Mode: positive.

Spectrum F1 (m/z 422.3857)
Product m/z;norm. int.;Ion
57.070;25;C4H9+
71.086;25;C5H11+
85.101;15;C6H13+
89.060;100;
107.070;7;C4H11O3+
133.086;45;
151.097;6;C6H15O4+
152.995;10;
162.979;11;
177.112;9;
180.990;57;
195.123;44;C8H19O5+
237.053;8;
405.359;18;C23H49O5+ (NH3 lost)
-> Likely formula C23H48O5 ([M+NH4]+, ion C23H52NO5+). Confidence 0.79. It comes off at 5.4 min.
Structure candidates for C23H48O5 [M+NH4]+, most likely first: 42% 2-[2-[2-(2-pentadecoxyethoxy)ethoxy]ethoxy]ethanol, CCCCCCCCCCCCCCCOCCOCCOCCOCCO; 58% other

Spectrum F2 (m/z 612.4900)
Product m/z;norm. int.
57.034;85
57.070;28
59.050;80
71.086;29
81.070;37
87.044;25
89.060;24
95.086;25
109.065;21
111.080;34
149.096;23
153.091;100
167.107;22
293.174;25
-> Small ions: 95.086 C7H11+, 89.060 C4H9O2+, 87.044 C4H7O2+, 81.070 C6H9+, 71.086 C5H11+, 59.050 C3H7O+, 57.070 C4H9+, 57.034 C3H5O+. Often a marker: 89.060 (polyethylene glycol unit); isomers are possible. It comes off at 5.8 min.

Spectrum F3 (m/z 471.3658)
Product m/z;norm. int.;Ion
57.070;22;C4H9+
69.070;18;C5H9+
71.086;22;C5H11+
81.070;33;C6H9+
89.060;28;
95.086;45;C7H11+
107.086;17;C8H11+
109.101;33;C8H13+
123.117;19;C9H15+
127.075;19;C7H11O2+
133.086;18;
137.133;23;C10H17+
437.340;15;
471.368;100;precursor
-> Best ion formula, uncertain: C27H51O6+. Another ion of the same compound would help confirm this. Confidence 0.56. It comes off at 5.4 min.

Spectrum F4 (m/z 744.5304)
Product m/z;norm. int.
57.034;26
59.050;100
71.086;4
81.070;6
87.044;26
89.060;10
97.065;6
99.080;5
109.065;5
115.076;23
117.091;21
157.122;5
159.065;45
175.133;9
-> Small ions: 115.076 C6H11O2+, 89.060 C4H9O2+, 87.044 C4H7O2+, 81.070 C6H9+, 59.050 C3H7O+, 57.034 C3H5O+. It comes off at 5.7 min.

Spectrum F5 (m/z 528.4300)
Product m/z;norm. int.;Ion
57.070;35;C4H9+
71.086;31;C5H11+
81.070;100;C6H9+
87.044;72;C4H7O2+
95.086;47;C7H11+
99.044;37;C5H7O2+
109.101;32;C8H13+
145.101;31;C11H13+
153.091;30;C9H13O2+
163.112;51;C11H15O+
191.107;72;C12H15O2+
209.117;94;C12H17O3+
353.306;40;C22H41O3+ (C8H17NO3 lost)
449.340;31;
-> Best ion formula, uncertain: C30H58NO6+. Confidence 0.59. It comes off at 5.5 min.

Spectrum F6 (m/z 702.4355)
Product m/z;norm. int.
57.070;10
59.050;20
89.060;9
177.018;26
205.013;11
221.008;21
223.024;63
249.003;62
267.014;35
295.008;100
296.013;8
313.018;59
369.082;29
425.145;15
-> Small ions: 89.060 C4H9O2+, 59.050 C3H7O+, 57.070 C4H9+. Candidate ion formulas, none certain: C36H65NO10P+ (score 0.27, explains 97%). It comes off at 5.6 min.

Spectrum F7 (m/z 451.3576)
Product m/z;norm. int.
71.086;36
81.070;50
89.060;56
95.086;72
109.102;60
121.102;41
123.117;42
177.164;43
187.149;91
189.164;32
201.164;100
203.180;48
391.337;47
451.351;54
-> Mass differences fit C2H4O2 to 391.337. Small ions: 123.117 C9H15+, 121.102 C9H13+, 109.102 C8H13+, 95.086 C7H11+, 89.060 C4H9O2+, 81.070 C6H9+, 71.086 C5H11+. Often a marker: 89.060 (polyethylene glycol unit); isomers are possible. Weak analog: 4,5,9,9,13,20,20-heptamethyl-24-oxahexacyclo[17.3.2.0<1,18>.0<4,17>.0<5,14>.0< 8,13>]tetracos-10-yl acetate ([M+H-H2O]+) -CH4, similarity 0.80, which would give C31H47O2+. It comes off at 5.5 min.

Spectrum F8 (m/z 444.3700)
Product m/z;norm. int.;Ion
57.070;9;C4H9+
81.070;8;C6H9+
93.070;8;C7H9+
95.049;100;C6H7O+
95.086;12;C7H11+
96.053;7;
107.086;6;C8H11+
109.101;8;C8H13+
111.081;42;C7H11O+
113.060;12;C6H9O2+
123.081;13;C8H11O+
135.080;8;C9H11O+
153.091;52;C9H13O2+
427.358;9;
-> Best ion formula, uncertain: C25H50NO5+. Confidence 0.69. It comes off at 5.4 min.

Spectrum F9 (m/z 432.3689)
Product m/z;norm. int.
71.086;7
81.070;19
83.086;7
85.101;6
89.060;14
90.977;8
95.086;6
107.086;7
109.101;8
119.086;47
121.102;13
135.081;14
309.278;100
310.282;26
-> Likely formula C24H46O5 ([M+NH4]+, ion C24H50NO5+). Some main peaks are unassigned, so the spectrum may be mixed. It comes off at 5.4 min.

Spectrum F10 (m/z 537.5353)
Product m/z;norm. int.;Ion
281.295;31;C18H37N2+
282.278;100;C18H36NO+
283.282;18;
299.305;25;C18H39N2O+
300.309;4;
537.535;5;precursor
-> [M+H]+ of C34H68N2O2; a weak lead is N-[2-(hexadecanoylamino)ethyl]hexadecanamide, CCCCCCCCCCCCCCCC(=O)NCCNC(=O)CCCCCCCCCCCCCCC or something close to it. Class: Fatty Acyls. Confidence 0.68. It comes off at 5.4 min.
Structure candidates for C34H68N2O2 [M+H]+, most likely first: 68% N-[2-(hexadecanoylamino)ethyl]hexadecanamide, CCCCCCCCCCCCCCCC(=O)NCCNC(=O)CCCCCCCCCCCCCCC; 32% other

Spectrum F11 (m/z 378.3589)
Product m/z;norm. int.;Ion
57.070;34;C4H9+
71.086;27;C5H11+
73.029;10;C3H5O2+
85.101;17;C6H13+
89.060;100;
97.101;3;
107.070;6;C4H11O3+
133.086;25;
151.097;78;C6H15O4+
152.100;4;
156.138;7;C9H18NO+
337.105;10;
361.332;10;C21H45O4+ (NH3 lost)
362.336;4;
-> [M+NH4]+ of C21H44O4; a weak lead is 2-[2-(2-pentadecoxyethoxy)ethoxy]ethanol, CCCCCCCCCCCCCCCOCCOCCOCCO or something close to it. Class: Organooxygen compounds. Confidence 0.70. It comes off at 5.4 min.
Structure candidates for C21H44O4 [M+NH4]+, most likely first: 70% 2-[2-(2-pentadecoxyethoxy)ethoxy]ethanol, CCCCCCCCCCCCCCCOCCOCCOCCO; 30% other

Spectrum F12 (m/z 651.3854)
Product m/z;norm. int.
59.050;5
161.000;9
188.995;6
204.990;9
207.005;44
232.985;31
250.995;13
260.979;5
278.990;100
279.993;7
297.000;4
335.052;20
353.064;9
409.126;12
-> Small ions: 59.050 C3H7O+. Candidate ion formulas, none certain: C32H60O11P+ (score 0.12, explains 98%); C37H56NaO8+ (score 0.09, explains 93%). It comes off at 5.4 min.

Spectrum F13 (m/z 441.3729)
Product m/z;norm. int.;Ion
57.071;4;C4H9+
59.050;11;C3H7O+
71.086;3;C5H11+
81.070;12;C6H9+
87.044;30;C4H7O2+
95.085;14;C7H11+
107.086;7;C8H11+
109.101;14;C8H13+
119.086;4;C9H11+
121.101;5;C9H13+
135.117;8;C10H15+
137.132;3;C10H17+
423.367;4;
441.374;100;precursor
-> Best ion formula, uncertain: C30H49O2+. This scan alone may not settle the call. Confidence 0.85. It comes off at 5.6 min.

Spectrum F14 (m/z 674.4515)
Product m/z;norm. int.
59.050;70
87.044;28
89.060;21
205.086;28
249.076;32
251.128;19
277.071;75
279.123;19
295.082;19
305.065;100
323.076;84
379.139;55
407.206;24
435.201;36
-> Small ions: 89.060 C4H9O2+, 87.044 C4H7O2+, 59.050 C3H7O+. Often a marker: 89.060 (polyethylene glycol unit); isomers are possible. It comes off at 5.5 min.

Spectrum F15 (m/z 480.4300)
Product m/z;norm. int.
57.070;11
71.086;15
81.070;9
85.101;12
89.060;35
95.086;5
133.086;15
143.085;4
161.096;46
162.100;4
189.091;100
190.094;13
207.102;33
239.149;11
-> Small ions: 95.086 C7H11+, 89.060 C4H9O2+, 85.101 C6H13+, 81.070 C6H9+, 71.086 C5H11+, 57.070 C4H9+. Often a marker: 89.060 (polyethylene glycol unit); isomers are possible. It comes off at 5.5 min.

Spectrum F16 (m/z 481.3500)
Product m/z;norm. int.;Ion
57.070;37;C4H9+
69.070;8;C5H9+
71.086;38;C5H11+
73.029;38;C3H5O2+
81.070;9;C6H9+
85.101;29;C6H13+
89.060;100;
93.070;8;C7H9+
95.086;11;C7H11+
133.086;50;
177.113;11;
239.149;32;C10H23O6+
435.368;7;
481.351;83;precursor
-> Likely formula C26H50O6 ([M+Na]+, ion C26H50NaO6+). Another ion of the same compound would help confirm this. Confidence 0.84. It comes off at 5.4 min.

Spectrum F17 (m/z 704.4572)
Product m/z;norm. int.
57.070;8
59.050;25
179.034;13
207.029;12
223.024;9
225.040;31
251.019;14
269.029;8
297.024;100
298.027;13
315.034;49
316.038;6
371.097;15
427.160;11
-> Small ions: 59.050 C3H7O+, 57.070 C4H9+. It comes off at 5.6 min.

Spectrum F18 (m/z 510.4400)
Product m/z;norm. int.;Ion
57.034;35;C3H5O+
57.070;32;C4H9+
59.050;40;C3H7O+
71.086;33;C5H11+
73.029;19;C3H5O2+
81.070;23;C6H9+
85.101;21;C6H13+
89.060;100;
95.049;13;C6H7O+
95.086;19;C7H11+
97.101;13;C7H13+
133.086;49;
177.113;14;
283.174;27;C12H27O7+
-> [M+NH4]+ of C27H56O7; a weak lead is CCCCCCCCCCCCCCCOCCOCCOCCOCCOCCOCCO or something close to it. Confidence 0.51. It comes off at 5.4 min.
Structure candidates for C27H56O7 [M+NH4]+, most likely first: 33% CCCCCCCCCCCCCCCOCCOCCOCCOCCOCCOCCO; 67% other

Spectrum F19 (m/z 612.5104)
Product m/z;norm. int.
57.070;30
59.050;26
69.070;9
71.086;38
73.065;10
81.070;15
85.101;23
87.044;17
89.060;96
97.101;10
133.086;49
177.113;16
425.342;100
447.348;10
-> Small ions: 97.101 C7H13+, 89.060 C4H9O2+, 87.044 C4H7O2+, 85.101 C6H13+, 81.070 C6H9+, 73.065 C4H9O+, 71.086 C5H11+, 69.070 C5H9+, 59.050 C3H7O+, 57.070 C4H9+. Often a marker: 89.060 (polyethylene glycol unit); isomers are possible. It comes off at 5.5 min.

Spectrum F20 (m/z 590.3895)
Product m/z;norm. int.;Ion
139.039;4;
165.018;9;C8H5O4+
167.034;5;C8H7O4+
183.029;12;C8H7O5+
209.008;4;C9H5O6+
211.024;11;C9H7O6+
239.019;7;C10H7O7+
257.029;100;C10H9O8+
258.033;9;
313.091;12;C14H17O8+
369.155;3;
-> Best ion formula, uncertain: C30H56NO10+. Confidence 0.69. It comes off at 5.4 min.

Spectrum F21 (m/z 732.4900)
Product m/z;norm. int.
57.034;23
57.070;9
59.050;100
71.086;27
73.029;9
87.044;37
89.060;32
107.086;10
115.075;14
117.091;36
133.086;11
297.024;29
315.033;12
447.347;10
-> Small ions: 107.086 C8H11+, 89.060 C4H9O2+, 87.044 C4H7O2+, 73.029 C3H5O2+, 71.086 C5H11+, 59.050 C3H7O+, 57.070 C4H9+, 57.034 C3H5O+. Often a marker: 89.060 (polyethylene glycol unit); isomers are possible. Candidate ion formulas, none certain: C38H70NO12+ (score 0.14, explains 97%). It comes off at 5.7 min.

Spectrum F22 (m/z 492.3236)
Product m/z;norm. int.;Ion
57.070;15;C4H9+
251.047;43;C12H12O4P+
252.050;6;
307.109;59;C16H20O4P+ (C12H27N lost)
308.112;10;
363.172;100;C20H28O4P+ (C8H19N lost)
364.176;22;
419.235;40;C24H36O4P+ (C4H11N lost)
420.238;12;
475.297;13;C28H44O4P+ (NH3 lost)
476.300;5;
-> Tentatively bis(2,4-ditert-butylphenyl) hydrogen phosphate, CC(C)(C)c1ccc(OP(=O)(O)Oc2ccc(C(C)(C)C)cc2C(C)(C)C)c(C(C)(C)C)c1 (C28H43O4P, [M+NH4]+). Class: Organic phosphoric acids and derivatives. Confidence 0.64. It comes off at 5.4 min.
Structure candidates for C28H43O4P [M+NH4]+, most likely first: 64% bis(2,4-ditert-butylphenyl) hydrogen phosphate, CC(C)(C)c1ccc(OP(=O)(O)Oc2ccc(C(C)(C)C)cc2C(C)(C)C)c(C(C)(C)C)c1; 4% bis(2,6-ditert-butylphenyl) hydrogen phosphate, CC(C)(C)c1cccc(C(C)(C)C)c1OP(=O)(O)Oc1c(C(C)(C)C)cccc1C(C)(C)C; 3% bis(3,5-ditert-butylphenyl) hydrogen phosphate, CC(C)(C)c1cc(OP(=O)(O)Oc2cc(C(C)(C)C)cc(C(C)(C)C)c2)cc(C(C)(C)C)c1; 29% other

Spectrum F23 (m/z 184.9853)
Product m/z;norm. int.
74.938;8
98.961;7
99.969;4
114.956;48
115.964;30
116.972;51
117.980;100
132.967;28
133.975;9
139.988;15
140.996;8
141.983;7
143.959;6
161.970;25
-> Likely inorganic or metal-containing ion. Confidence 0.80. It comes off at 5.7 min.

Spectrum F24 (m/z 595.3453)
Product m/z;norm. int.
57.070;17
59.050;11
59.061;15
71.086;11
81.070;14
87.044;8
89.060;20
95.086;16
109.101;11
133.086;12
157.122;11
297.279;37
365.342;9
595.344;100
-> Small ions: 109.101 C8H13+, 95.086 C7H11+, 89.060 C4H9O2+, 87.044 C4H7O2+, 81.070 C6H9+, 71.086 C5H11+, 59.061 C2H7N2+, 59.050 C3H7O+, 57.070 C4H9+. Often a marker: 89.060 (polyethylene glycol unit); isomers are possible. Candidate ion formulas, none certain: C30H52NaO10+ (score 0.13, explains 94%). It comes off at 5.4 min.

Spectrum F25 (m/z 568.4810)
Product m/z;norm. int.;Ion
57.034;63;C3H5O+
57.070;30;C4H9+
59.050;59;C3H7O+
71.086;29;C5H11+
81.070;11;C6H9+
85.101;20;C6H13+
87.044;10;C4H7O2+
89.060;100;
99.081;17;C6H11O+
115.076;15;C6H11O2+
117.091;21;C6H13O2+
133.086;48;
157.123;25;C9H17O2+
177.113;16;
-> Likely formula C30H62O8 ([M+NH4]+, ion C30H66NO8+). Confidence 0.80. It comes off at 5.5 min.

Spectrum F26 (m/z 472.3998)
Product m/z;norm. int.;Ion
83.049;5;C5H7O+
93.070;7;C7H9+
95.049;100;C6H7O+
96.052;6;
111.080;48;C7H11O+
112.084;4;
113.060;11;C6H9O2+
135.080;8;C9H11O+
153.091;52;C9H13O2+
154.094;4;
361.194;7;
417.257;3;
-> Likely formula C27H50O5 ([M+NH4]+, ion C27H54NO5+). This scan alone may not settle the call. Confidence 0.73. It comes off at 5.7 min.

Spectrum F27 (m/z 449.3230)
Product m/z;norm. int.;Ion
57.070;9;C4H9+
59.050;2;C3H7O+
69.070;2;C5H9+
71.086;9;C5H11+
81.070;5;C6H9+
85.101;3;C6H13+
87.044;16;C4H7O2+
89.060;8;
95.085;6;C7H11+
103.039;3;C4H7O3+
187.148;15;C14H19+
367.339;2;
447.348;3;
449.324;100;precursor
-> Best ion formula, uncertain: C25H46NaO5+. This scan alone may not settle the call. Confidence 0.76. It comes off at 5.4 min.

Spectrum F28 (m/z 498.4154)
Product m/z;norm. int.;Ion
81.070;39;C6H9+
87.044;52;C4H7O2+
93.070;8;C7H9+
95.086;25;C7H11+
107.086;9;C8H11+
109.101;12;C8H13+
119.086;56;C9H11+
133.101;45;C10H13+
137.096;42;C9H13O+
141.055;26;C7H9O3+
151.112;21;C10H15O+
161.096;21;C11H13O+
179.107;100;C11H15O2+
197.117;29;C11H17O3+
-> Best ion formula, uncertain: C29H56NO5+. Confidence 0.56. It comes off at 5.8 min.

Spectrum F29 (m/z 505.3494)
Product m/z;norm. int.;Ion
57.071;2;C4H9+
69.070;3;C5H9+
71.086;2;C5H11+
73.029;4;C3H5O2+
89.060;3;
97.101;3;C7H13+
157.122;2;C9H17O2+
199.133;13;C11H19O3+
200.136;3;
223.131;7;C11H20NaO3+
309.278;16;
310.282;5;
363.171;3;
505.349;100;precursor
-> Likely formula C28H50O6 ([M+Na]+, ion C28H50NaO6+). Another ion of the same compound would help confirm this. Confidence 0.80. It comes off at 5.5 min.

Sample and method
Source: Homo sapiens
MS platform: Q Exactive
Study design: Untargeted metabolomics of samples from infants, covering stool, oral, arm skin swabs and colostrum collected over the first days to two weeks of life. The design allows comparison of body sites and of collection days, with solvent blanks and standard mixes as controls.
Run details: method: C18 reverse phase, positive ESI, Q Exactive; material: arm skin swab; extract: ethanol-water (9:1); time: day 6
